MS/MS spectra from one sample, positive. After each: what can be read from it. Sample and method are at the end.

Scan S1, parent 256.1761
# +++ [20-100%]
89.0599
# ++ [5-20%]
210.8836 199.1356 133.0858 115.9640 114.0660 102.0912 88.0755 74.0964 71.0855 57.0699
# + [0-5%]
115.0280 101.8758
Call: Tentatively pentaethylene glycol, OCCOCCOCCOCCOCCO (C10H22O6, [M+NH4]+). Likely class: Organooxygen compounds. Confidence 0.69. CE 40.
Possible structures for C10H22O6 [M+NH4]+ (probability): pentaethylene glycol, OCCOCCOCCOCCOCCO, p=0.69; none of these, p=0.31
Annotated peaks: m/z 57.0699 C4H9+; m/z 71.0855 C5H11+; m/z 89.0599 C4H9O2+; m/z 133.0858 C6H13O3+

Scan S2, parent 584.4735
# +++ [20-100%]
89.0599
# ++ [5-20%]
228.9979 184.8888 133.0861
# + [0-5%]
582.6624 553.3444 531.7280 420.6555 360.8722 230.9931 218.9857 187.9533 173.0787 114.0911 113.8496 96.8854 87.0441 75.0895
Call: Ion formula probably C30H66NO9+. This scan alone may not settle the call. Confidence 0.71. CE 50.
Possible structures for C30H62O9 [M+NH4]+ (probability): CCCCCCCCCCCCCCOCCOCCOCCOCCOCCOCCOCCOCCO, p=0.24; CCCCCCCCCCCCC(C)OCCOCCOCCOCCOCCOCCOCCOCCO (in silico), p=0.03; none of these, p=0.73
Annotated peaks: m/z 89.0599 C4H9O2+; m/z 133.0861 C6H13O3+

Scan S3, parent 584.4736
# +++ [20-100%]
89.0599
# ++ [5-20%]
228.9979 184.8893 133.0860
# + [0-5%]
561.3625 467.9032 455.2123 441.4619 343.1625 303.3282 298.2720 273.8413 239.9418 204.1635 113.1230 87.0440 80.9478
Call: Ion formula probably C30H66NO9+. This scan alone may not settle the call. Confidence 0.71. CE 50.
Possible structures for C30H62O9 [M+NH4]+ (probability): CCCCCCCCCCCCCCOCCOCCOCCOCCOCCOCCOCCOCCO, p=0.24; CCCCCCCCCCCCC(C)OCCOCCOCCOCCOCCOCCOCCOCCO (in silico), p=0.03; none of these, p=0.73
Annotated peaks: m/z 87.0440 C4H7O2+; m/z 89.0599 C4H9O2+; m/z 133.0860 C6H13O3+

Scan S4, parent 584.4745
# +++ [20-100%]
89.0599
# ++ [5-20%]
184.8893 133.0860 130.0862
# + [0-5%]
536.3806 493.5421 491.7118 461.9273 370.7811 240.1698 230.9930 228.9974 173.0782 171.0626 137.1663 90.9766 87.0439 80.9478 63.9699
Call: Ion formula probably C30H66NO9+. This scan alone may not settle the call. Confidence 0.71. CE 50.
Possible structures for C30H62O9 [M+NH4]+ (probability): CCCCCCCCCCCCCCOCCOCCOCCOCCOCCOCCOCCOCCO, p=0.24; CCCCCCCCCCCCC(C)OCCOCCOCCOCCOCCOCCOCCOCCO (in silico), p=0.03; none of these, p=0.73
Annotated peaks: m/z 87.0439 C4H7O2+; m/z 89.0599 C4H9O2+; m/z 133.0860 C6H13O3+

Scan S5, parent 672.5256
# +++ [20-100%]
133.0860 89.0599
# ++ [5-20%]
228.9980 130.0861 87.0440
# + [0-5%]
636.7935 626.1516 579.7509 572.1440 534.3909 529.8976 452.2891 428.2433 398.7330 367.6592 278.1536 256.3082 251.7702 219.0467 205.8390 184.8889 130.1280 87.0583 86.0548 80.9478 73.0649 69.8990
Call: Ion formula probably C34H74NO11+. Confidence 0.57. CE 50.
Possible structures for C34H70O11 [M+NH4]+ (probability): CCCCCCCCCCCCCCOCCOCCOCCOCCOCCOCCOCCOCCOCCOCCO, p=0.13; none of these, p=0.87
Annotated peaks: m/z 87.0440 C4H7O2+; m/z 89.0599 C4H9O2+; m/z 133.0860 C6H13O3+

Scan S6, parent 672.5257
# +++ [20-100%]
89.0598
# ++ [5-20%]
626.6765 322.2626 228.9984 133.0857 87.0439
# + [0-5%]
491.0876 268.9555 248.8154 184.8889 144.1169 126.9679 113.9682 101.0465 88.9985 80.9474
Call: [M+NH4]+ of C34H70O11; a weak lead is CCCCCCCCCCCCCCOCCOCCOCCOCCOCCOCCOCCOCCOCCOCCO or something close to it. Likely class: Organooxygen compounds. Confidence 0.60. CE 50.
Possible structures for C34H70O11 [M+NH4]+ (probability): CCCCCCCCCCCCCCOCCOCCOCCOCCOCCOCCOCCOCCOCCOCCO, p=0.60; none of these, p=0.40
Annotated peaks: m/z 87.0439 C4H7O2+; m/z 89.0598 C4H9O2+; m/z 133.0857 C6H13O3+

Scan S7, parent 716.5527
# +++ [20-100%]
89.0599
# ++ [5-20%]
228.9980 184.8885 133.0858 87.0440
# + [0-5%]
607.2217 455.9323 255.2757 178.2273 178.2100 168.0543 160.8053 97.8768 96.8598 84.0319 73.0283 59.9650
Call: Ion formula probably C36H78NO12+. This spectrum alone may not be enough to confirm it. Confidence 0.67. CE 50.
Possible structures for C36H74O12 [M+NH4]+ (probability): CCCCCCCCCCCCCCOCCOCCOCCOCCOCCOCCOCCOCCOCCOCCOCCO, p=0.28; none of these, p=0.72
Annotated peaks: m/z 87.0440 C4H7O2+; m/z 89.0599 C4H9O2+; m/z 133.0858 C6H13O3+

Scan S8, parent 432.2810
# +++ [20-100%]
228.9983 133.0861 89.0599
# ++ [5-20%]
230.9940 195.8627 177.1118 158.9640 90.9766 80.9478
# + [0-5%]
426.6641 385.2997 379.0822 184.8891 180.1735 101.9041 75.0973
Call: Likely Nonaethylene glycol, OCCOCCOCCOCCOCCOCCOCCOCCOCCO (C18H38O10, [M+NH4]+). Likely class: Organooxygen compounds. Confidence 0.74. CE 30.
Possible structures for C18H38O10 [M+NH4]+ (probability): Nonaethylene glycol, OCCOCCOCCOCCOCCOCCOCCOCCOCCO, p=0.74; none of these, p=0.26
Annotated peaks: m/z 89.0599 C4H9O2+; m/z 133.0861 C6H13O3+; m/z 177.1118 C8H17O4+

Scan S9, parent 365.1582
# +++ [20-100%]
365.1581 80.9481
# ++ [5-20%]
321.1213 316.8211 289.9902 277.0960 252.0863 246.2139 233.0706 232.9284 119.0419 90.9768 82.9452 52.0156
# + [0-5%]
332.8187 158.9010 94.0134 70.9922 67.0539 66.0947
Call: Ion formula probably C14H30KO8+. This ion alone may not settle the call. CE 30.

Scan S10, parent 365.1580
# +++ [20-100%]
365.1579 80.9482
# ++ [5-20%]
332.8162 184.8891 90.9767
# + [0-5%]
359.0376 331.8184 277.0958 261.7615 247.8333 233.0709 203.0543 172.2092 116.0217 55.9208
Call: Ion formula probably C14H30KO8+. This ion alone may not settle the call. CE 30.

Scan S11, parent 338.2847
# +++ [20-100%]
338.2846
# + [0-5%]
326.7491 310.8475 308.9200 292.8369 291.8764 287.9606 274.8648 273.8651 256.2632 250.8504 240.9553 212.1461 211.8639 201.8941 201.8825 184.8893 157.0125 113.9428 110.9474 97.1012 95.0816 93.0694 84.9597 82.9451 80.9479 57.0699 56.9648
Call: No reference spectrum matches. No confident formula. Small ions: 97.1012 C7H13+, 57.0699 C4H9+. CE 30.

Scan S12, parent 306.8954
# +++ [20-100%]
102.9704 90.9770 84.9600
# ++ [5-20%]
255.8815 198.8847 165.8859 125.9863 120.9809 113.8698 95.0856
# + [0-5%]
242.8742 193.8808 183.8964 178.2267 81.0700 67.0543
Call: Reads as inorganic or metal-containing ion. Confidence 0.80. CE 40.

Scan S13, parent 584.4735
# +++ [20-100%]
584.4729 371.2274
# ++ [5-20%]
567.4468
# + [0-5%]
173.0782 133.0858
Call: C30H66NO9+; most likely C30H62O9 as [M+NH4]+. No structure assigned. Likely class: Organooxygen compounds. Confidence 0.72. CE 10.
Possible structures for C30H62O9 [M+NH4]+ (probability): CCCCCCCCCCCCCCOCCOCCOCCOCCOCCOCCOCCOCCO, p=0.37; CCCCCCCCCCCCC(C)OCCOCCOCCOCCOCCOCCOCCOCCO (in silico), p=0.05; none of these, p=0.58
Annotated peaks: m/z 371.2274 C16H35O9+; m/z 567.4468 C30H63O9+; m/z 584.4729 precursor

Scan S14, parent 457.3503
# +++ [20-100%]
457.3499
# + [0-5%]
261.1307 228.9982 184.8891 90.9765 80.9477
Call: Ion formula probably C24H50NaO6+. This ion alone may not settle the call. CE 40.

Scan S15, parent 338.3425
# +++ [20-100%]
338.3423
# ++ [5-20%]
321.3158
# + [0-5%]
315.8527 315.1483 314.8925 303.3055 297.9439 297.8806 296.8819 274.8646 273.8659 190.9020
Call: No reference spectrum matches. No confident formula. Mass differences fit NH3 to 321.3158, H2O + NH3 to 303.3055. CE 10.

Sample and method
Species named by the depositors: Homo sapiens
Dataset: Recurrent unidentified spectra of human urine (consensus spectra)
